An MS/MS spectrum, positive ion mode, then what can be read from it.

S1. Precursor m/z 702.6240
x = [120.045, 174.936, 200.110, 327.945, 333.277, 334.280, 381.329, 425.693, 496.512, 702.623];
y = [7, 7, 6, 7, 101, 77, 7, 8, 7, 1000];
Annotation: Tentatively the lipid CE 20:1 (C47H82O2, [M+Na]+). What was isolated is the M+1 isotope of that ion. (p = 0.59). tR 770 s. Collision energy 23.

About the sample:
Organism: Homo sapiens
MS platform: Thermo Orbitrap Exploris 240
This injection: strain: HFF-hTERT fibroblasts; time: 48 hours post infection; material: cultured fibroblast cells; treatment: HCMV infection (TB40/E-GFP); sample source: Primary human fibroblast cells (HFF)
Data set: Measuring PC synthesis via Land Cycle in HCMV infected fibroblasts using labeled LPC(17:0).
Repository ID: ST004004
